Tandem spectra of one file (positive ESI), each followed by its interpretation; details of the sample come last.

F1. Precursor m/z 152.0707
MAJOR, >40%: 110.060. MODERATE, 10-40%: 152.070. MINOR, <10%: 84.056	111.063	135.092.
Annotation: Neutral losses: C2H2O to 110.060. [M+H]+ of C8H9NO2; best candidate, uncertain: Acetaminophen, CC(=O)Nc1ccc(O)cc1. RT = 1.3 min.
Possible structures for C8H9NO2 [M+H]+ (probability): Acetaminophen, CC(=O)Nc1ccc(O)cc1 (0.51) | 3-Acetamidophenol, CC(=O)Nc1cccc(O)c1 (0.13) | N-(6-oxocyclohexa-1,4-dien-1-yl)acetamide, CC(=O)NC1=CCC=CC1=O (0.03) | none of these (0.33)

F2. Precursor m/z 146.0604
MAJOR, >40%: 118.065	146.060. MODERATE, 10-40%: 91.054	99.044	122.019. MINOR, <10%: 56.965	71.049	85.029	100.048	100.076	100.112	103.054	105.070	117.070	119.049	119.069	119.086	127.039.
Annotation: Neutral losses: HCN to 119.049, CO to 118.065, HNCO to 103.054. Ion formula C9H8NO+; adduct and structure open. RT = 1.3 min

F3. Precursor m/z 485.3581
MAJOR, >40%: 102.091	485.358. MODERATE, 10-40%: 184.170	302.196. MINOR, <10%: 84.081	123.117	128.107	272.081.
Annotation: Likely CC1(C)CC(OC(=O)CCC(=O)OC2CC(C)(C)N(CCO)C(C)(C)C2)CC(C)(C)N1CCO (C26H48N2O6, [M+H]+). RT = 1.4 min.
Possible structures for C26H48N2O6 [M+H]+ (probability): CC1(C)CC(OC(=O)CCC(=O)OC2CC(C)(C)N(CCO)C(C)(C)C2)CC(C)(C)N1CCO (0.72) | CCON1C(C)(C)CC(OC(=O)CCC(=O)OC2CC(C)(C)N(OCC)C(C)(C)C2)CC1(C)C (0.04) | none of these (0.24)

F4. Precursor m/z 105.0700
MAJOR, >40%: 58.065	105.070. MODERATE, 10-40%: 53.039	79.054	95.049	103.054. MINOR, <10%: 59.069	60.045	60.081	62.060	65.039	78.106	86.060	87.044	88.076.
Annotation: Ion formula C8H9+; adduct and structure open. RT = 1.4 min

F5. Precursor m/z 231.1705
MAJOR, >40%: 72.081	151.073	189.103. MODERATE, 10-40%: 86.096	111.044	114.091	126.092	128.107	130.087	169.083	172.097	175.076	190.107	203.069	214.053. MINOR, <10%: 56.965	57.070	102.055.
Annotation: Neutral losses: C3H9N to 172.097. Ion formula C11H23N2O3+; adduct and structure open. A better scan would help confirm this. RT = 1.4 min

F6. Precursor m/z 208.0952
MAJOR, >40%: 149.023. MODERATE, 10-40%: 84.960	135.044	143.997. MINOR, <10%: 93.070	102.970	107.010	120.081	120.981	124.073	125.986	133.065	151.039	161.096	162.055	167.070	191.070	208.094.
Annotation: Tentative composition C9H15NNaO3+. This ion alone may not settle the call. Some main peaks are unassigned, so the spectrum may be mixed. RT = 1.4 min

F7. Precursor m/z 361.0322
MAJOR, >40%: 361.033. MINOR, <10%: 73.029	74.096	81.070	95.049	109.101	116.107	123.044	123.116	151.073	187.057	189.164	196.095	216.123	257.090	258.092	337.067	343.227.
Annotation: [M+Na]+ of C11H18N2O4S3; best candidate, uncertain: Sezolamide, CC(C)CNC1CCS(=O)(=O)c2sc(S(N)(=O)=O)cc21. Class: Thiophenes. RT = 1.4 min.
Possible structures for C11H18N2O4S3 [M+Na]+ (probability): Sezolamide, CC(C)CNC1CCS(=O)(=O)c2sc(S(N)(=O)=O)cc21 (0.58) | CCN(CC)C1CCS(=O)(=O)c2sc(S(N)(=O)=O)cc21 (0.05) | none of these (0.37)

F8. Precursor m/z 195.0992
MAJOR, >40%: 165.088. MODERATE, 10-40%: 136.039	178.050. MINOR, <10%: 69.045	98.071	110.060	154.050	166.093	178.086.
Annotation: Neutral losses: CH2O to 165.088. Tentative composition C9H16NaO3+. A better scan would help confirm this. RT = 1.4 min

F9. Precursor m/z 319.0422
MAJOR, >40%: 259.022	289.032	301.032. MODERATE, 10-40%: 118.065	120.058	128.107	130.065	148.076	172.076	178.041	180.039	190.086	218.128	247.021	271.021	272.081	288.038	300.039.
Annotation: Reads as metal adduct ion. RT = 1.4 min

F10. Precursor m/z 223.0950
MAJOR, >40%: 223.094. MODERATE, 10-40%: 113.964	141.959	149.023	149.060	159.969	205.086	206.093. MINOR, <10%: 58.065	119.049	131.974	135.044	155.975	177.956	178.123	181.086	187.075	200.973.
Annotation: Neutral losses: H2O to 205.086, C2H2O to 181.086. Tentative composition C10H16NaO4+. This ion alone may not settle the call. RT = 1.4 min

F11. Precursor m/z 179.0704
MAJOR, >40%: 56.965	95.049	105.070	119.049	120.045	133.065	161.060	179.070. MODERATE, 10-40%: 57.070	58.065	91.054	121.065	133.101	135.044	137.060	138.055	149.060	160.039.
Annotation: Neutral losses: H2O to 161.060, CH2O2 to 133.065, C2H4O2 to 119.049, C2H2O3 to 105.070. Ion C10H11O3+, likely [M+H]+ of C10H10O3; structure open. RT = 1.5 min

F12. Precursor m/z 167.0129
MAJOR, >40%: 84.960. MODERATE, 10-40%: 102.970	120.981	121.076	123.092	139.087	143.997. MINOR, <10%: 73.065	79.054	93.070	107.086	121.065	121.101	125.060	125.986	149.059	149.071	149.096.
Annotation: Likely calcium adduct ion: CaC5H7N2O2+. A better scan would help confirm this. RT = 1.5 min

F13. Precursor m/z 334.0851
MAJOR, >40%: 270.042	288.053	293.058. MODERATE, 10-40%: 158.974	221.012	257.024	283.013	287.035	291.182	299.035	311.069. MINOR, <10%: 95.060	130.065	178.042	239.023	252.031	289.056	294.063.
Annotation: Fragments with one fitting formula: 130.065 C9H8N+, 95.060 C5H7N2+. RT = 1.5 min

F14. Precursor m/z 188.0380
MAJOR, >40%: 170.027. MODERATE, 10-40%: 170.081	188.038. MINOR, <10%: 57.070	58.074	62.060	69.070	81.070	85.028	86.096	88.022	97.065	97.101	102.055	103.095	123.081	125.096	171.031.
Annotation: Neutral losses: H2O to 170.027. Fragments with one fitting formula: 97.065 C6H9O+, 81.070 C6H9+, 57.070 C4H9+. Formula candidates: C7H10NO3S+ (56% of fragment height). The first would be C7H9NO3S as [M+H]+. RT = 1.5 min

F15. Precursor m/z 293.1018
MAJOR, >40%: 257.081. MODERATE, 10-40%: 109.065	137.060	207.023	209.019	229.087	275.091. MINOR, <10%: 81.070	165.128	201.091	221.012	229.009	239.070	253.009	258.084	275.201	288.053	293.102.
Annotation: Neutral losses: H2O to 275.091, 2 H2O to 257.081, CH2O2 + H2O to 229.087. [M+H]+ of C15H16O6; best candidate, uncertain: Altenuene, COc1cc(O)c2c(c1)C1=CC(O)C(O)CC1(C)OC2=O. RT = 1.5 min.
Possible structures for C15H16O6 [M+H]+ (probability): Altenuene, COc1cc(O)c2c(c1)C1=CC(O)C(O)CC1(C)OC2=O (0.60) | none of these (0.40)

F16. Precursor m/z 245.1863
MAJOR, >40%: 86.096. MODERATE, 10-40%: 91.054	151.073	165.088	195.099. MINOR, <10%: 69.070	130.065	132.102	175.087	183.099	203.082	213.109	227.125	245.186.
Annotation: [M+H]+ of C12H24N2O3; a weak lead is H-Leu-Ile-OH, CCC(C)C(NC(=O)C(N)CC(C)C)C(=O)O or something close to it. Class: Carboxylic acids and derivatives. RT = 1.5 min.
Possible structures for C12H24N2O3 [M+H]+ (probability): Isoleucylisoleucine, CCC(C)C(N)C(=O)NC(C(=O)O)C(C)CC (0.09) | H-Leu-Ile-OH, CCC(C)C(NC(=O)C(N)CC(C)C)C(=O)O (0.08) | Leucylleucine, CC(C)CC(N)C(=O)NC(CC(C)C)C(=O)O (0.07) | H-Ile-Leu-OH, CCC(C)C(N)C(=O)NC(CC(C)C)C(=O)O (0.05) | none of these (0.71)

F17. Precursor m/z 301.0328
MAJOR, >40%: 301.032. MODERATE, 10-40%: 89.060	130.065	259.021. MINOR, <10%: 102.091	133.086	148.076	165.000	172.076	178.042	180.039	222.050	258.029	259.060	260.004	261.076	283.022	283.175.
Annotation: Neutral losses: H2O to 283.022, C2H2O to 259.021. Ion C13H10NaO7+, likely [M+Na]+ of C13H10O7; structure open. RT = 1.5 min

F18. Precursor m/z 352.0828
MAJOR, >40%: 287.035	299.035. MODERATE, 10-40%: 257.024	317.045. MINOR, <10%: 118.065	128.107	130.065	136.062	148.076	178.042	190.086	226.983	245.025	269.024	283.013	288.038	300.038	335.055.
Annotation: Neutral losses: H2O + NH3 to 317.045. [M+NH4]+ of C13H16Cl2N2O4; best candidate, uncertain: CC(=O)Nc1ccc(C(O)C(CO)NC(=O)C(Cl)Cl)cc1. RT = 1.5 min.
Possible structures for C13H16Cl2N2O4 [M+NH4]+ (probability): CC(=O)Nc1ccc(C(O)C(CO)NC(=O)C(Cl)Cl)cc1 (0.67) | CC(=O)Nc1cccc(C(O)C(CO)NC(=O)C(Cl)Cl)c1 (in silico) (0.03) | none of these (0.30)

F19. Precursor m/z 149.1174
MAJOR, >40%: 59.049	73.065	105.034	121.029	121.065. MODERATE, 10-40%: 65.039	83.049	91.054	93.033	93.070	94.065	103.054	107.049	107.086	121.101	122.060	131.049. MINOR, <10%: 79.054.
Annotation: Ion C7H17O3+, likely [M+H]+ of C7H16O3; structure open. RT = 1.5 min

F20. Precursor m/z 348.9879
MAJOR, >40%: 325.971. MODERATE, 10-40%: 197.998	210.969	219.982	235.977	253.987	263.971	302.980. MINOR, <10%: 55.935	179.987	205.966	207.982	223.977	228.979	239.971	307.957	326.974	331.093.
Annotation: Reads as inorganic or metal-containing ion. RT = 1.5 min

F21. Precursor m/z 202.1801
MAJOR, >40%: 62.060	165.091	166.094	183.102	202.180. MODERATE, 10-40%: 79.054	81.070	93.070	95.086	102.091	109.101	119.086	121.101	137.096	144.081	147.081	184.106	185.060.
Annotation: Tentative composition C11H24NO2+. RT = 1.6 min

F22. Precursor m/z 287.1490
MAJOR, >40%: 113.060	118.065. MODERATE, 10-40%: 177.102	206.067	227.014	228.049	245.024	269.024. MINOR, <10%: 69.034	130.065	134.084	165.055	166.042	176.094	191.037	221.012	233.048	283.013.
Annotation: [M+H]+ of C14H22O6; best candidate, uncertain: C=C(C)C(=O)OCCOCCOCCOC(=O)C(=C)C. RT = 1.6 min

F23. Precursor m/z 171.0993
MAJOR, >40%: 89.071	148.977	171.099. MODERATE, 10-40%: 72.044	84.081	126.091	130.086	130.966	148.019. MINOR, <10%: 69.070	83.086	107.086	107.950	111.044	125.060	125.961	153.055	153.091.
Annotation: Fragments with one fitting formula: 130.086 C6H12NO2+, 126.091 C7H12NO+, 125.060 C7H9O2+, 111.044 C6H7O2+. RT = 1.6 min

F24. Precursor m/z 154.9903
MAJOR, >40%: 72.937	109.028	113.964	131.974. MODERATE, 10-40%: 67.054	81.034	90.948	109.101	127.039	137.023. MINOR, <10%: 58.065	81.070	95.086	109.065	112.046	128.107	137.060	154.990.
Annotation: Likely iron adduct ion: FeC4H7N2O+. RT = 1.6 min

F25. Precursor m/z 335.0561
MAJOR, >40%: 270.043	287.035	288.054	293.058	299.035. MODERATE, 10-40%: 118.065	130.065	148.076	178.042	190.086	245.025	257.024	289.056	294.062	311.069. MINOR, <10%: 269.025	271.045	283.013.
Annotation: Neutral losses: 2 H2O to 299.035. Ion C13H17Cl2N2O4+, likely [M+H]+ of C13H16Cl2N2O4; structure open. Class: Benzene and substituted derivatives. RT = 1.6 min.
Possible structures for C13H16Cl2N2O4 [M+H]+ (probability): CC(=O)Nc1ccc(C(O)C(CO)NC(=O)C(Cl)Cl)cc1 (0.50) | none of these (0.50)

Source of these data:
Sample origin: Alternaria
MS platform: Q Exactive
Preparation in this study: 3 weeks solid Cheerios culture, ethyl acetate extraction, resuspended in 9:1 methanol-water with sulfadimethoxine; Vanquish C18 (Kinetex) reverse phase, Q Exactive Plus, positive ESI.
Time: 3 weeks
Extract: ethyl acetate
Material: fungal culture extract
Method: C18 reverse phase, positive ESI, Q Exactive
Dataset: Chemical and Genetic Fungal Diversity
Keywords: LCMS, ALTERNARIA
